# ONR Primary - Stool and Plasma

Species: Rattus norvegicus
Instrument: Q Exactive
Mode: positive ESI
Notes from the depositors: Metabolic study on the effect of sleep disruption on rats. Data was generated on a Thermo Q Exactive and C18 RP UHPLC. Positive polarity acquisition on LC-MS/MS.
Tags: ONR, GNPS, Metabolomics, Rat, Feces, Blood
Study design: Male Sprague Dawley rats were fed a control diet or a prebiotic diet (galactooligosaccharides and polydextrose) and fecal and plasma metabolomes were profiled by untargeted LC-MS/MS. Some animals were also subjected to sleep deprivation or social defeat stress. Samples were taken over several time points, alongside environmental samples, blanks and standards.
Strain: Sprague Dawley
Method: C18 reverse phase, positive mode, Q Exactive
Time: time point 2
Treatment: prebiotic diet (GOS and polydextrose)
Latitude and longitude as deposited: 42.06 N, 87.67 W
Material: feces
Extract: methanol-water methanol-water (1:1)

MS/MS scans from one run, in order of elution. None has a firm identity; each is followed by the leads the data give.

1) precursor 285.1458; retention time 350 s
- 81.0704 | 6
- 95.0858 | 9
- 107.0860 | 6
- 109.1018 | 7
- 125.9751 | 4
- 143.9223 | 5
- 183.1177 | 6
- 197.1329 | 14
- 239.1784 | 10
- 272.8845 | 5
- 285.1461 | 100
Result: Tentative composition C16H22NaO3+.
Annotated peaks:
- 81.0704 = C6H9+
- 95.0858 = C7H11+ loss of C9H11NaO3
- 107.0860 = C8H11+ loss of C8H11NaO3
- 109.1018 = C8H13+ loss of C8H9NaO3
- 183.1177 = C14H15+ loss of C2H7NaO3
- 197.1329 = C15H17+ loss of CH5NaO3
- 285.1461 = precursor

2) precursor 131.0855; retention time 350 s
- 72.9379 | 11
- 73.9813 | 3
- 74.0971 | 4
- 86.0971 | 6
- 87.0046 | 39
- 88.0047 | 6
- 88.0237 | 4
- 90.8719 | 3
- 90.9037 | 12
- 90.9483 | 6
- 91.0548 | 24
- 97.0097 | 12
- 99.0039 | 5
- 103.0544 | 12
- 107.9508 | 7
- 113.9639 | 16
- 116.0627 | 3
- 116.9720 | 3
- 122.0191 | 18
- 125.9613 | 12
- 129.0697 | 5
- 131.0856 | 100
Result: Neutral losses: C2H4 to 103.0544. Low-mass fragments fit 129.0697 C10H9+, 103.0544 C8H7+, 91.0548 C7H7+. Often a marker: 91.0548 (benzyl or tropylium); isomers are possible.

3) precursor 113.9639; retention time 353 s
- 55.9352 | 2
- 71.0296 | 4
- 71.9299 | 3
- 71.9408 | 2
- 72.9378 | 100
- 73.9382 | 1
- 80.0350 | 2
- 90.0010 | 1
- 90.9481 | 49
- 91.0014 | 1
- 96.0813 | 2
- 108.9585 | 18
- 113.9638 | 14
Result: Probably not a sample metabolite as such: iron adduct ion, FeC2H4NO+.

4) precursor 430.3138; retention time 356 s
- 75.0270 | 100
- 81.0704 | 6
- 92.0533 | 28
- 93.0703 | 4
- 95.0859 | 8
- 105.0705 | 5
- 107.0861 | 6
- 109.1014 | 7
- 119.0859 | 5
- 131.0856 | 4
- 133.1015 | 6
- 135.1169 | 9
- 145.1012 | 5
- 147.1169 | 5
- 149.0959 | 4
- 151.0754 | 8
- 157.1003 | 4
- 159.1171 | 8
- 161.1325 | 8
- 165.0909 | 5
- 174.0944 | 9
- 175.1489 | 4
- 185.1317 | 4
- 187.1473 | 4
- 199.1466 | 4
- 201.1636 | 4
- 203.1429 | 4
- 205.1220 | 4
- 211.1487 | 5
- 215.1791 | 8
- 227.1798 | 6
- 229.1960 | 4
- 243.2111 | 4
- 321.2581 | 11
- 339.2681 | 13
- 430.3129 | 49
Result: Ion C27H44NOS+, likely [M+H-2H2O]+ of C27H47NO3S; structure open.
Annotated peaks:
- 75.0270 = C3H7S+
- 81.0704 = C6H9+
- 92.0533 = C3H10NS+
- 93.0703 = C7H9+
- 95.0859 = C7H11+
- 105.0705 = C8H9+
- 107.0861 = C8H11+
- 109.1014 = C8H13+
- 119.0859 = C9H11+
- 131.0856 = C10H11+
- 133.1015 = C10H13+
- 135.1169 = C10H15+
- 145.1012 = C11H13+
- 147.1169 = C11H15+
- 159.1171 = C12H15+
- 161.1325 = C12H17+
- 174.0944 = C8H16NOS+
- 187.1473 = C14H19+
- 201.1636 = C15H21+
- 203.1429 = C14H19O+
- 211.1487 = C16H19+
- 215.1791 = C16H23+
- 227.1798 = C17H23+
- 229.1960 = C17H25+
- 243.2111 = C18H27+ loss of C9H17NOS
- 321.2581 = C24H33+ loss of C3H11NOS
- 339.2681 = C24H35O+ loss of C3H9NS
- 430.3129 = precursor
Possible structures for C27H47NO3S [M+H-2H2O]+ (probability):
- CSCCNC(=O)CCC(C)C1CCC2C3C(O)CC4CC(O)CCC4(C)C3CCC12C: 0.24
- CSCCNC(=O)CCC(C)C1CCC2C3CC(O)C4CC(O)CCC4(C)C3CCC12C (in silico): 0.11
- CSCCNC(=O)CCC(C)C1CCC2C3CCC4CC(O)CCC4(C)C3CC(O)C12C: 0.04
- something else: 0.61

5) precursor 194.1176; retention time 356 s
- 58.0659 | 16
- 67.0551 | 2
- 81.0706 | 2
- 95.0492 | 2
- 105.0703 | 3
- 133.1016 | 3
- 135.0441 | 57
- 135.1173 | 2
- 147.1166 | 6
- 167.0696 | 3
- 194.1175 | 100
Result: Tentatively (4-carboxyphenyl)methyl-trimethylazanium, C[N+](C)(C)Cc1ccc(C(=O)O)cc1 (C11H16NO2, [M]+).
Annotated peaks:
- 58.0659 = C3H8N+ loss of C8H8O2
- 81.0706 = C6H9+ loss of C5H7NO2
- 95.0492 = C6H7O+ loss of C5H9NO
- 105.0703 = C8H9+ loss of C3H7NO2
- 133.1016 = C10H13+ loss of CH3NO2
- 135.0441 = C8H7O2+ loss of C3H9N
- 135.1173 = C10H15+ loss of CHNO2
- 194.1175 = precursor
Possible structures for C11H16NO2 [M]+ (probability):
- (4-carboxyphenyl)methyl-trimethylazanium, C[N+](C)(C)Cc1ccc(C(=O)O)cc1: 0.55
- (3-carboxyphenyl)methyl-trimethylazanium, C[N+](C)(C)Cc1cccc(C(=O)O)c1: 0.06
- something else: 0.39

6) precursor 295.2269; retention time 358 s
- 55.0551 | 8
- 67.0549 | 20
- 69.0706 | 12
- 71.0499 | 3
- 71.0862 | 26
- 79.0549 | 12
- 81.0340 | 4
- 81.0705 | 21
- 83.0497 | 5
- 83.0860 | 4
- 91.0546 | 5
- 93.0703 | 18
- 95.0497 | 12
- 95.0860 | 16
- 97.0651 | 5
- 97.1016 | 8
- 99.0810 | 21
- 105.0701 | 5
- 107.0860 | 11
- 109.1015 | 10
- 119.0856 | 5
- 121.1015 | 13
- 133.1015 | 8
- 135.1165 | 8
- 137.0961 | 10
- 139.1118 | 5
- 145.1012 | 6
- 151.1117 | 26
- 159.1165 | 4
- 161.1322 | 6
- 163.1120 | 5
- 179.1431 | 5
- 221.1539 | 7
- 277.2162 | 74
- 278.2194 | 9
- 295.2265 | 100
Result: Ion C18H31O3+, likely [M+H]+ of C18H30O3; structure open. Class: Fatty Acyls.
Annotated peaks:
- 55.0551 = C4H7+
- 67.0549 = C5H7+
- 69.0706 = C5H9+
- 71.0499 = C4H7O+
- 71.0862 = C5H11+
- 79.0549 = C6H7+
- 81.0340 = C5H5O+
- 81.0705 = C6H9+
- 83.0497 = C5H7O+
- 83.0860 = C6H11+
- 91.0546 = C7H7+
- 93.0703 = C7H9+
- 95.0497 = C6H7O+
- 95.0860 = C7H11+
- 97.0651 = C6H9O+ loss of C12H22O2
- 97.1016 = C7H13+ loss of C11H18O3
- 99.0810 = C6H11O+ loss of C12H20O2
- 105.0701 = C8H9+ loss of C10H22O3
- 107.0860 = C8H11+ loss of C10H20O3
- 109.1015 = C8H13+ loss of C10H18O3
- 119.0856 = C9H11+ loss of C9H20O3
- 121.1015 = C9H13+ loss of C9H18O3
- 133.1015 = C10H13+ loss of C8H18O3
- 135.1165 = C10H15+ loss of C8H16O3
- 137.0961 = C9H13O+ loss of C9H18O2
- 139.1118 = C9H15O+ loss of C9H16O2
- 145.1012 = C11H13+ loss of C7H18O3
- 151.1117 = C10H15O+ loss of C8H16O2
- 159.1165 = C12H15+ loss of C6H16O3
- 161.1322 = C12H17+ loss of C6H14O3
- 163.1120 = C11H15O+ loss of C7H16O2
- 179.1431 = C12H19O+ loss of C6H12O2
- 221.1539 = C14H21O2+ loss of C4H10O
- 277.2162 = C18H29O2+ loss of H2O
- 295.2265 = precursor

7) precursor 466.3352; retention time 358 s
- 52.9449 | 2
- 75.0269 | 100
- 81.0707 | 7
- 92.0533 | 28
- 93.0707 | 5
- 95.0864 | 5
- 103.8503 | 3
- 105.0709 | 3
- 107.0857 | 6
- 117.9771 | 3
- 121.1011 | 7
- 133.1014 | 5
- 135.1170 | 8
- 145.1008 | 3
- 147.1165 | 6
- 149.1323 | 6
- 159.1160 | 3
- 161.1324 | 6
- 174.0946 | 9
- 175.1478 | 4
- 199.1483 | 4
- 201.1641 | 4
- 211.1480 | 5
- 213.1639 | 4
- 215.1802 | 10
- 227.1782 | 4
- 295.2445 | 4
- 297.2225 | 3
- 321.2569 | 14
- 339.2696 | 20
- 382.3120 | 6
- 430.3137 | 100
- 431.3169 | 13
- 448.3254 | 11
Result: [M+H]+ of C27H47NO3S; a weak lead is CSCCNC(=O)CCC(C)C1CCC2C3CCC4CC(O)CCC4(C)C3CC(O)C12C or something close to it. Class: Steroids and steroid derivatives.
Annotated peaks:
- 75.0269 = C3H7S+
- 81.0707 = C6H9+
- 92.0533 = C3H10NS+
- 93.0707 = C7H9+
- 95.0864 = C7H11+
- 107.0857 = C8H11+
- 121.1011 = C9H13+
- 133.1014 = C10H13+
- 135.1170 = C10H15+
- 147.1165 = C11H15+
- 149.1323 = C11H17+
- 161.1324 = C12H17+
- 174.0946 = C8H16NOS+
- 175.1478 = C13H19+
- 199.1483 = C15H19+
- 201.1641 = C15H21+
- 211.1480 = C16H19+
- 215.1802 = C16H23+
- 321.2569 = C24H33+ loss of C3H15NO3S
- 339.2696 = C24H35O+ loss of C3H13NO2S
- 382.3120 = C26H40NO+ loss of CH8O2S
- 430.3137 = C27H44NOS+ loss of 2 H2O
- 448.3254 = C27H46NO2S+ loss of H2O
Possible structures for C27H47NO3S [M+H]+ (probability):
- CSCCNC(=O)CCC(C)C1CCC2C3CCC4CC(O)CCC4(C)C3CC(O)C12C: 0.25
- CSCCNC(=O)CCC(C)C1CCC2C3C(O)CC4CC(O)CCC4(C)C3CCC12C: 0.19
- something else: 0.56

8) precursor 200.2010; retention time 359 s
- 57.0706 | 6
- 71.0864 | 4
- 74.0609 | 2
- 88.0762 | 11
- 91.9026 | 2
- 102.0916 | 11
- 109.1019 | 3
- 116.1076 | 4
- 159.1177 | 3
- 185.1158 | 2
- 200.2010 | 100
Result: Likely Dodecanamide, CCCCCCCCCCCC(N)=O or a close isomer (C12H25NO, [M+H]+).
Annotated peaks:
- 57.0706 = C4H9+ loss of C8H17NO
- 71.0864 = C5H11+ loss of C7H15NO
- 74.0609 = C3H8NO+ loss of C9H18
- 88.0762 = C4H10NO+ loss of C8H16
- 102.0916 = C5H12NO+ loss of C7H14
- 109.1019 = C8H13+ loss of C4H13NO
- 116.1076 = C6H14NO+ loss of C6H12
- 200.2010 = precursor
Possible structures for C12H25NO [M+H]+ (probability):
- Dodecanamide, CCCCCCCCCCCC(N)=O: 0.77
- something else: 0.23

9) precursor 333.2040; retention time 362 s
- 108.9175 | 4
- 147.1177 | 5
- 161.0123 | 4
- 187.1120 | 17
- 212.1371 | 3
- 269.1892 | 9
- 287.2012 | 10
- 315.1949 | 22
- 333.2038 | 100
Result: Neutral losses: H2O to 315.1949, CH2O2 + H2O to 269.1892.

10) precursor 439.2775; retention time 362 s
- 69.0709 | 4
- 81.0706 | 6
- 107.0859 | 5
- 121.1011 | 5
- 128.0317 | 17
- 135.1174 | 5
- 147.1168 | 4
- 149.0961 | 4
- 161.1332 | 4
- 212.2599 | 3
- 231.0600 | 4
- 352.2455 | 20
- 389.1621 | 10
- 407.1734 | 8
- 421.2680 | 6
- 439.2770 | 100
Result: Ion C21H40N2NaO6+, likely [M+Na]+ of C21H40N2O6; structure open.
Annotated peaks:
- 69.0709 = C5H9+
- 81.0706 = C6H9+
- 107.0859 = C8H11+
- 121.1011 = C9H13+
- 128.0317 = C3H7NNaO3+
- 135.1174 = C10H15+
- 147.1168 = C11H15+
- 149.0961 = C10H13O+
- 161.1332 = C12H17+
- 352.2455 = C18H35NNaO4+ loss of C3H5NO2
- 421.2680 = C21H38N2NaO5+ loss of H2O
- 439.2770 = precursor

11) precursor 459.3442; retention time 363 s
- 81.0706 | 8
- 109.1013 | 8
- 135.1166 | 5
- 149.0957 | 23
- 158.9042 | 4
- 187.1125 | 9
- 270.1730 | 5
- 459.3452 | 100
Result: Candidate ion formulas, none certain: C27H48NaO4+ 0.09. Low-mass fragments fit 135.1166 C10H15+, 109.1013 C8H13+.

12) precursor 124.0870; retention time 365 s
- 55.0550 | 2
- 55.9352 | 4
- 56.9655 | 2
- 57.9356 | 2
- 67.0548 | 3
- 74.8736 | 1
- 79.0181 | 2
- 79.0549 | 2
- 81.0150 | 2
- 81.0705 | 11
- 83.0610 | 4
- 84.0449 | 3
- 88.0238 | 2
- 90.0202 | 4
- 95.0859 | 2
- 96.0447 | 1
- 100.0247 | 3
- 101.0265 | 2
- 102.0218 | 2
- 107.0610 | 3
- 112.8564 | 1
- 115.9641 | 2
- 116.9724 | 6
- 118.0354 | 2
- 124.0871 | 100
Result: Tentative composition C6H10N3+.

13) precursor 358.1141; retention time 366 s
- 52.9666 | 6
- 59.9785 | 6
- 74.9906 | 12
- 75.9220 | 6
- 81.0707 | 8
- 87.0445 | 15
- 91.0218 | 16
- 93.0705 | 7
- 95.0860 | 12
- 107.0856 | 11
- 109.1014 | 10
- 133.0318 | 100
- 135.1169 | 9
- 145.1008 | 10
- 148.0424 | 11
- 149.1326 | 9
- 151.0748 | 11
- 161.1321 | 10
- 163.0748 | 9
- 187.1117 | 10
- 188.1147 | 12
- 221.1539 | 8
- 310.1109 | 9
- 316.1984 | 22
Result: Tentative composition C16H24NO4S2+.
Annotated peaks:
- 74.9906 = C2H3OS+
- 81.0707 = C6H9+
- 87.0445 = C4H7O2+
- 91.0218 = C3H7OS+
- 93.0705 = C7H9+
- 95.0860 = C7H11+
- 107.0856 = C8H11+
- 109.1014 = C8H13+
- 133.0318 = C5H9O2S+
- 135.1169 = C10H15+
- 145.1008 = C11H13+
- 148.0424 = C5H10NO2S+
- 149.1326 = C11H17+
- 151.0748 = C9H11O2+
- 161.1321 = C12H17+ loss of C4H7NO4S2
- 163.0748 = C10H11O2+ loss of C6H13NO2S2
- 187.1117 = C13H15O+ loss of C3H9NO3S2
- 221.1539 = C14H21O2+ loss of C2H3NO2S2
- 310.1109 = C15H20NO4S+ loss of CH4S

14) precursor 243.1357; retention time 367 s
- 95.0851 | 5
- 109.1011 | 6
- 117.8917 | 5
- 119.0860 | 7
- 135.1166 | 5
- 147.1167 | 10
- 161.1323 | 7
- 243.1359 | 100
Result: Ion C14H20NaO2+, likely [M+Na]+ of C14H20O2; structure open.
Annotated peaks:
- 95.0851 = C7H11+ loss of C7H9NaO2
- 109.1011 = C8H13+ loss of C6H7NaO2
- 119.0860 = C9H11+ loss of C5H9NaO2
- 135.1166 = C10H15+ loss of C4H5NaO2
- 147.1167 = C11H15+ loss of C3H5NaO2
- 161.1323 = C12H17+ loss of C2H3NaO2
- 243.1359 = precursor
Possible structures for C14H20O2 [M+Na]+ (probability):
- 2-Phenylethyl hexanoate, CCCCCC(=O)OCCc1ccccc1: 0.28
- something else: 0.72

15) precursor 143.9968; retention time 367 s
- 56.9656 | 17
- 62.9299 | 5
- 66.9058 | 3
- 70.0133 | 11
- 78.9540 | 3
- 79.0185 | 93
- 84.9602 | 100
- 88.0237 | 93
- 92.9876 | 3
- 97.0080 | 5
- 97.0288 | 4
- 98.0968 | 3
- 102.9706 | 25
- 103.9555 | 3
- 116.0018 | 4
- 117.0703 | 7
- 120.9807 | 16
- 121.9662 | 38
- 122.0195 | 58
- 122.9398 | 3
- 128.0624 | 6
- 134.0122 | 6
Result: Low-mass fragments fit 79.0185 C5H3O+.

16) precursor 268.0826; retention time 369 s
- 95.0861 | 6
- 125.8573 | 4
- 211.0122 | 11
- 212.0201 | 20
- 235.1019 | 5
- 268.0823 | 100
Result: Candidate ion formulas, none certain: C13H18NOS2+ 0.80. If right, neutral C13H17NOS2, [M+H]+. If C13H18NOS2+: main product ions: 212.0201 C9H10NOS2+, 95.0861 C7H11+. Neutral losses: C4H8 to 212.0201.
